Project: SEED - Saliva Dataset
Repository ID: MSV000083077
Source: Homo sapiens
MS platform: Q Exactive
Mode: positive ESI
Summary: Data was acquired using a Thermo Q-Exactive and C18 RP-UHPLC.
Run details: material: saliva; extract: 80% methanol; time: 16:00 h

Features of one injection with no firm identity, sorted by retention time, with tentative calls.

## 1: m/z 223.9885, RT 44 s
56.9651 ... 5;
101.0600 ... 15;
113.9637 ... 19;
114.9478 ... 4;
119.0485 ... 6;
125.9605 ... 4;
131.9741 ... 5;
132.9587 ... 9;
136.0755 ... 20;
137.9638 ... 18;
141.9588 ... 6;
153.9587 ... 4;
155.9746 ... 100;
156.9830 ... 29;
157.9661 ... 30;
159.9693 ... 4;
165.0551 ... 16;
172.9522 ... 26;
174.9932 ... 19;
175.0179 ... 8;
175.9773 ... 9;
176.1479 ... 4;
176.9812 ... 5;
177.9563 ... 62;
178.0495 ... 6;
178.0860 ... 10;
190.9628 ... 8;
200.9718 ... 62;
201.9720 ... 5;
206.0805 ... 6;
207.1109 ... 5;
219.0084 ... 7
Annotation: Reads as inorganic or metal-containing ion.

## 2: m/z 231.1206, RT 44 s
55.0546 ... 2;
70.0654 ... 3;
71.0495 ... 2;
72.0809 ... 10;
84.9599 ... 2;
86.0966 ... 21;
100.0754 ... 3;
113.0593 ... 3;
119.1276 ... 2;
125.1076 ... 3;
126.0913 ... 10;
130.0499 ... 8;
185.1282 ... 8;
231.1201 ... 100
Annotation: By mass alone: 126.0913 C7H12NO+, 125.1076 C7H13N2+, 86.0966 C5H12N+, 72.0809 C4H10N+, 70.0654 C4H8N+, 55.0546 C4H7+. Commonly read as 86.0966 (leucine or isoleucine immonium), 70.0654 (proline immonium), though other structures fit.

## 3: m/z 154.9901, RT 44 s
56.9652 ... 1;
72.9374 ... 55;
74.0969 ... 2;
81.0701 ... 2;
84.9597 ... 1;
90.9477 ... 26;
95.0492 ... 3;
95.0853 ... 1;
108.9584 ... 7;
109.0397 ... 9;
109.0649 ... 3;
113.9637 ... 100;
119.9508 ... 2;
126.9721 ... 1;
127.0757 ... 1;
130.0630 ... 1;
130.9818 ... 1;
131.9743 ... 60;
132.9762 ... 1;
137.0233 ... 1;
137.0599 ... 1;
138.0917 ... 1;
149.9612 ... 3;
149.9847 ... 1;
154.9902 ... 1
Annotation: Reads as inorganic or metal-containing ion.

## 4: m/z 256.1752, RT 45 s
70.0653 ... 10;
89.0597 ... 100 C4H9O2+;
90.0631 ... 2;
107.0702 ... 3;
113.0708 ... 15;
116.0706 ... 4;
133.0858 ... 60 C6H13O3+;
134.0893 ... 2;
141.0656 ... 8;
151.0960 ... 5 C6H15O4+;
177.1120 ... 8 C8H17O4+ (loss of C2H9NO2);
195.1229 ... 4 C8H19O5+ (loss of C2H7NO);
213.1239 ... 3;
239.1021 ... 3;
239.1488 ... 56 C10H23O6+ (loss of NH3);
240.1519 ... 4
Annotation: [M+NH4]+ of C10H22O6; probably pentaethylene glycol, OCCOCCOCCOCCOCCO or a near isomer. Class: Organooxygen compounds.
Candidates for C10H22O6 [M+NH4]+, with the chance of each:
- pentaethylene glycol, OCCOCCOCCOCCOCCO (0.45)
- not listed (0.55)

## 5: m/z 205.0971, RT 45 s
55.9349 ... 2;
60.0448 ... 100 C2H6NO+;
88.0392 ... 2;
90.9478 ... 2;
118.0650 ... 9 C8H8N+ (loss of C3H5NO2);
123.9454 ... 2;
128.9506 ... 5;
132.0807 ... 3;
144.0445 ... 4;
144.0809 ... 2;
146.9609 ... 5;
153.9557 ... 2;
157.0760 ... 5 C10H9N2+ (loss of CH4O2);
159.0916 ... 4 C10H11N2+ (loss of CH2O2);
160.0758 ... 10 C10H10NO+ (loss of CH3NO);
163.9406 ... 5;
169.0760 ... 6 C11H9N2+ (loss of 2 H2O);
176.9716 ... 3;
181.9510 ... 3;
187.0866 ... 15 C11H11N2O+ (loss of H2O);
188.0712 ... 9 C11H10NO2+ (loss of NH3);
188.0889 ... 2;
205.0976 ... 6 C11H13N2O2+ (precursor)
Annotation: Tentatively 2-amino-3-hydroxy-1-(1H-indol-3-yl)propan-1-one, NC(CO)C(=O)c1c[nH]c2ccccc12 (C11H12N2O2, [M+H]+). Class: Indoles and derivatives.
Candidates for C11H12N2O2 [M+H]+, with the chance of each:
- 2-amino-3-hydroxy-1-(1H-indol-3-yl)propan-1-one, NC(CO)C(=O)c1c[nH]c2ccccc12 (0.67)
- not listed (0.33)

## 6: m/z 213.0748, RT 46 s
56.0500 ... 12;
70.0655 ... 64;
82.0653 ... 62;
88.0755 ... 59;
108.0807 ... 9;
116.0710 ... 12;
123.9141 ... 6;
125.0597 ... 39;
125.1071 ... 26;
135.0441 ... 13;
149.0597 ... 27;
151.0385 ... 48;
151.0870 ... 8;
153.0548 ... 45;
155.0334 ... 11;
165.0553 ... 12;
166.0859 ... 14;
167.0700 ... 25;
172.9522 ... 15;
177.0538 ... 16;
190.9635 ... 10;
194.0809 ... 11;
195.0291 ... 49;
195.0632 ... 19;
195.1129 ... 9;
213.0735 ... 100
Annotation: Neutral losses: H2O to 195.0632, CH2O2 to 167.0700, C2H4O2 to 153.0548, CH2O2 + H2O to 149.0597. By mass alone: 153.0548 C8H9O3+, 125.0597 C7H9O2+, 108.0807 C7H10N+, 82.0653 C5H8N+, 70.0655 C4H8N+, 56.0500 C3H6N+. Commonly read as 70.0655 (proline immonium), though other structures fit.

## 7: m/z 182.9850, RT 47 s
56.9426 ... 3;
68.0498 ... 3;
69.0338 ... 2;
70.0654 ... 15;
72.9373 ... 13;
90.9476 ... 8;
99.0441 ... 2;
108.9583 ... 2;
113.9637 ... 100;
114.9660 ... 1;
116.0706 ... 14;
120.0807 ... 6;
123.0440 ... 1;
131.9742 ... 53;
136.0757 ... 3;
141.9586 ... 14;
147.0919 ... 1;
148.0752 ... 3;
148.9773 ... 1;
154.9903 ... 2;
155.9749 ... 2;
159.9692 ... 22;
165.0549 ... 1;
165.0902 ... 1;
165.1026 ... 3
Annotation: Reads as inorganic or metal-containing ion.

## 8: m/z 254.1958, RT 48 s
55.9348 ... 1;
59.0496 ... 18 C3H7O+;
70.0655 ... 2;
80.9665 ... 2;
87.0442 ... 10 C4H7O2+;
89.0597 ... 100 C4H9O2+;
90.0633 ... 2;
103.0389 ... 22 C4H7O3+;
103.0753 ... 24 C5H11O2+;
107.0701 ... 10 C4H11O3+;
110.0713 ... 3;
121.0857 ... 3;
131.0701 ... 3;
133.0859 ... 56 C6H13O3+;
147.1011 ... 5;
151.0965 ... 51 C6H15O4+;
156.0764 ... 2;
185.0122 ... 2;
191.1276 ... 7 C9H19O4+ (loss of C2H9NO);
198.7993 ... 2;
207.1227 ... 3;
208.0991 ... 2;
209.1385 ... 89 C9H21O5+ (loss of C2H7N);
210.1419 ... 2;
213.9230 ... 11;
219.0636 ... 2;
236.0916 ... 3
Annotation: Ion C11H28NO5+, likely [M+NH4]+ of C11H24O5; structure open. Class: Organooxygen compounds.
Candidates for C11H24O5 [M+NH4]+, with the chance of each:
- 2-[2-[2-(1-ethoxypropan-2-yloxy)ethoxy]ethoxy]ethanol, CCOCC(C)OCCOCCOCCO (0.15)
- CCOC(C)COCCOCCOCCO (in silico) (0.07)
- not listed (0.78)

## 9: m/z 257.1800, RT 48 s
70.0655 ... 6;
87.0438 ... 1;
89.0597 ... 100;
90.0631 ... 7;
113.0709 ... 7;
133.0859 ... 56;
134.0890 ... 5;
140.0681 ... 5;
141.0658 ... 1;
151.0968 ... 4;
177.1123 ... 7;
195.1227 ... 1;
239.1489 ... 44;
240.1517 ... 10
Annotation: By mass alone: 70.0655 C4H8N+.

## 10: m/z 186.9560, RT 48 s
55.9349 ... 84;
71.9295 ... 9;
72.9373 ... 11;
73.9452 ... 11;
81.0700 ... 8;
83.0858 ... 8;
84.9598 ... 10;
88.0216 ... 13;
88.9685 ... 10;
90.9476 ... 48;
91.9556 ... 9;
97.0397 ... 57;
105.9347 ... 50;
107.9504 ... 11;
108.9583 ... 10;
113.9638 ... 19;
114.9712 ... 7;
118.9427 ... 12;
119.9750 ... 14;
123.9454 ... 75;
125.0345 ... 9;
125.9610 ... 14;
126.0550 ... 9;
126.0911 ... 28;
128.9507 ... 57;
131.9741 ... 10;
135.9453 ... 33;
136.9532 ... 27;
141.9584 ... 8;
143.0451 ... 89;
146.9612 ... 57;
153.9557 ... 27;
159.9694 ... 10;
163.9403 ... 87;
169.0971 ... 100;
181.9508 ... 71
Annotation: Reads as inorganic or metal-containing ion.

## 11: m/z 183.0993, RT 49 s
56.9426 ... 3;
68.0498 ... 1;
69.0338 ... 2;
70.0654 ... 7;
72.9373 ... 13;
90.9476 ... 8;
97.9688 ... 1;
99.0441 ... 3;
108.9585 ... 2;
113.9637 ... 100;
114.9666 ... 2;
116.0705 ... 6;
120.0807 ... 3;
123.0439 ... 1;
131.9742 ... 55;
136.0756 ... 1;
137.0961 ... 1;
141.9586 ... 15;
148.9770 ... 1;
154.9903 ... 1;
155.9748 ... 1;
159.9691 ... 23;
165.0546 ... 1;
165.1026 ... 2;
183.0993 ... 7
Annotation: Reads as inorganic or metal-containing ion. This scan alone may not settle the call.

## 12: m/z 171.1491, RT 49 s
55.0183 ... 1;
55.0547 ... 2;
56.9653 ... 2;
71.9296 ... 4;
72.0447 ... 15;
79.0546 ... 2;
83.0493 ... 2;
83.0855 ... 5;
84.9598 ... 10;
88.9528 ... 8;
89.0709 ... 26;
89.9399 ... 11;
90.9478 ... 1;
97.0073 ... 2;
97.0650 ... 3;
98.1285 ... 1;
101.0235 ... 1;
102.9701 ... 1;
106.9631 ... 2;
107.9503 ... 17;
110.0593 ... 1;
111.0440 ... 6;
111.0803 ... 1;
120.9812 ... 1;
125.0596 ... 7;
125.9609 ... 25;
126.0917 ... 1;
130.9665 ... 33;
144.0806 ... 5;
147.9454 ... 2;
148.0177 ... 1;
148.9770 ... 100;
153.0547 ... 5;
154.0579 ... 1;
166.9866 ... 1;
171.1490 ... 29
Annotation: Tentative composition C9H19N2O+. Much of the strong signal is not assigned to this ion.

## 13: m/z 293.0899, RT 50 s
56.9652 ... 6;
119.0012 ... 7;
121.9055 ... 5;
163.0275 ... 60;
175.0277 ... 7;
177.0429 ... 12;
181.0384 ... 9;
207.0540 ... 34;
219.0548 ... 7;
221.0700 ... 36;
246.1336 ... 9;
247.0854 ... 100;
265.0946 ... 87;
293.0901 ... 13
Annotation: Candidate ion formulas, none certain: C11H18ClN2O5+, score 0.10. Neutral losses: CO to 265.0946, CH2O2 to 247.0854.

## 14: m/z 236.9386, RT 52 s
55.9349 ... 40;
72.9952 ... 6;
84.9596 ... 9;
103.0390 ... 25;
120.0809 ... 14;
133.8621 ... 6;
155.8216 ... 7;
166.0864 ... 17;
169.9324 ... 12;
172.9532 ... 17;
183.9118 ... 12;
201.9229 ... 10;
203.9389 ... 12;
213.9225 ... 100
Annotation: Reads as inorganic or metal-containing ion.

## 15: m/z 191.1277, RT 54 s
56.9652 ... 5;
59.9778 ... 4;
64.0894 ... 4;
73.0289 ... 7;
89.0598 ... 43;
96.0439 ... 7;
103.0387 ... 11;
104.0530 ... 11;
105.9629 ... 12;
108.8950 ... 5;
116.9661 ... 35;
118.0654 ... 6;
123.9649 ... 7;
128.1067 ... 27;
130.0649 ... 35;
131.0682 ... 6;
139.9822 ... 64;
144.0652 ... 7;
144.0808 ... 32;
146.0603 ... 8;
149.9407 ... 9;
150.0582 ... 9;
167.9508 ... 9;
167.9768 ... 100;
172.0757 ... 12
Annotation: Composition C9H19O4+; not identified further. This scan alone may not settle the call. Much of the strong signal is not assigned to this ion.

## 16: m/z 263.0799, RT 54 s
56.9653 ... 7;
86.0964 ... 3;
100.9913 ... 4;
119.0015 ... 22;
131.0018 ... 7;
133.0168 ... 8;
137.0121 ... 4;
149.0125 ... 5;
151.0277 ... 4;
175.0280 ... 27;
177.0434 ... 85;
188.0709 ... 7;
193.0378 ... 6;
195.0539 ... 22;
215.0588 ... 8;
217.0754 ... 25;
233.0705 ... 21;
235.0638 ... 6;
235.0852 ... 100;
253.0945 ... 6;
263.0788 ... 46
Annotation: Reads as metal adduct ion.
